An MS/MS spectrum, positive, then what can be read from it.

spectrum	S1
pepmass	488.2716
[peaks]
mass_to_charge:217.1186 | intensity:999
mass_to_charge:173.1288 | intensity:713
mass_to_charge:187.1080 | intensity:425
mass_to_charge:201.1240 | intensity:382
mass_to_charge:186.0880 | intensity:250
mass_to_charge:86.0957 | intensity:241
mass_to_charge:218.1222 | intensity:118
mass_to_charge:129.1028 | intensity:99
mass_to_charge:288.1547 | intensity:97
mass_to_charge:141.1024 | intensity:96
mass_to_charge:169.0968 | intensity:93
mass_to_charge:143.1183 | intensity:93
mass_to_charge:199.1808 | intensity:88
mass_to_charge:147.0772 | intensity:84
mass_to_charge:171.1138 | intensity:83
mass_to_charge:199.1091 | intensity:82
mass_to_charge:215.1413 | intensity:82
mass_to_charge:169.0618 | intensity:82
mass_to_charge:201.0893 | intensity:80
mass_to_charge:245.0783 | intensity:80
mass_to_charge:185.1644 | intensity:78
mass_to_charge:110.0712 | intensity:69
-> Tentative composition C21H38N5O8+. This spectrum alone may not be enough to confirm it. (p = 0.54). Observed at 3.3 min.
Peaks: m/z 288.1547 C12H22N3O5+ | m/z 217.1186 C9H17N2O4+ | m/z 201.1240 C9H17N2O3+ | m/z 199.1808 C11H23N2O+ | m/z 187.1080 C8H15N2O3+ | m/z 185.1644 C10H21N2O+ | m/z 173.1288 C8H17N2O2+ | m/z 169.0968 C8H13N2O2+ | m/z 143.1183 C7H15N2O+ | m/z 141.1024 C7H13N2O+ | m/z 129.1028 C6H13N2O+ | m/z 110.0712 C5H8N3+ | m/z 86.0957 C5H12N+

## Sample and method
Source: Kyphosus hawaiiensis
Mass spectrometer: maXis
Preparation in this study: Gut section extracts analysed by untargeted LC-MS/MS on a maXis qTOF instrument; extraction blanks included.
This injection: treatment: wild diet; material: pyloric caeca; setting: wild-caught
Title: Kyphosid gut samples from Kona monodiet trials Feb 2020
